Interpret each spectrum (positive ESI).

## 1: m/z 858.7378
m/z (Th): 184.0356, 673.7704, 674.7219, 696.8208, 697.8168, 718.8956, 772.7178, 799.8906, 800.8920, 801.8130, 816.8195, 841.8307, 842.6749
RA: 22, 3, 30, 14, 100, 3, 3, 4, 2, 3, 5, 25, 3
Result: Best ion formula, uncertain: C50H100NO9+. Much of the strong signal is not assigned to this ion. Retention time: 3883 s.

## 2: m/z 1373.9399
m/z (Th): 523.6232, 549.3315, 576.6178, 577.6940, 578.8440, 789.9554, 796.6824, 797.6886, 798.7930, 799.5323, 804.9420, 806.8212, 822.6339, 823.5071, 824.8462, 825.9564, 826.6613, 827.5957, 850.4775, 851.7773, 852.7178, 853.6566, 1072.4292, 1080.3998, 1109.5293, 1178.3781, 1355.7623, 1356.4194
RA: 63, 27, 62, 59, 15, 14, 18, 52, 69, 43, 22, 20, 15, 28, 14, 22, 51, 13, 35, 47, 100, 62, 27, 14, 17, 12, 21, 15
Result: Best ion formula, uncertain: C75H139O17P2+. This ion alone may not settle the call. Much of the strong signal is not assigned to this ion. Retention time: 3891 s.

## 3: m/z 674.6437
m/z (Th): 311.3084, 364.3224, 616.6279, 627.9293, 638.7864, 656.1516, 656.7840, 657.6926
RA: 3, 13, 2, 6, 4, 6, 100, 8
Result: Best ion formula, uncertain: C44H84NO3+. A better scan would help confirm this. Much of the strong signal is not assigned to this ion. Retention time: 3876 s.

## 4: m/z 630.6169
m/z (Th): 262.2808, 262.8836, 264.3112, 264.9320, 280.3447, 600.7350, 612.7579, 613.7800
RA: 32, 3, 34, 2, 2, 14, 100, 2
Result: The ion is C42H80NO2+. A better scan would help confirm this. Much of the strong signal is not assigned to this ion. Retention time: 3885 s.

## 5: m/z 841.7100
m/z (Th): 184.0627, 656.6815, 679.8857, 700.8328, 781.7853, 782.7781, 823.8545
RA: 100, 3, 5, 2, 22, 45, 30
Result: Best ion formula, uncertain: C50H97O9+. This ion alone may not settle the call. Much of the strong signal is not assigned to this ion. Retention time: 3882 s.

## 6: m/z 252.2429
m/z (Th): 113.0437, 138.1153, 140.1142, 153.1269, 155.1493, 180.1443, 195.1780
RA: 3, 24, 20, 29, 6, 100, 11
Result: The ion is C15H30N3+. A better scan would help confirm this. Much of the strong signal is not assigned to this ion. Retention time: 3889 s.

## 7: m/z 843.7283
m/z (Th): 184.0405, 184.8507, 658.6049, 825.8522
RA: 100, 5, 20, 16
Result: Best ion formula, uncertain: C49H100N2O6P+. A better scan would help confirm this. Retention time: 3893 s.

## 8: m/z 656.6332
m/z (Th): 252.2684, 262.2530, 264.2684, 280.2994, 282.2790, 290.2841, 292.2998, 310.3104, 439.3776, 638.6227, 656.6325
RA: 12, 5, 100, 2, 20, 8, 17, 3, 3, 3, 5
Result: Best ion formula, uncertain: C44H82NO2+. Retention time: 3876 s.
Peak assignments: m/z 656.6325 precursor | m/z 292.2998 C20H38N+ | m/z 290.2841 C20H36N+ | m/z 282.2790 C18H36NO+ | m/z 264.2684 C18H34N+ | m/z 262.2530 C18H32N+ | m/z 252.2684 C17H34N+

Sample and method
Source: Homo sapiens
MS platform: LTQ Orbitrap Velos
Treatment: icMERS-CoV infection
Material: primary human airway epithelial cells
Method: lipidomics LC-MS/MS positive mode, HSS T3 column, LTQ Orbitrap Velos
Time: 0 h
Study: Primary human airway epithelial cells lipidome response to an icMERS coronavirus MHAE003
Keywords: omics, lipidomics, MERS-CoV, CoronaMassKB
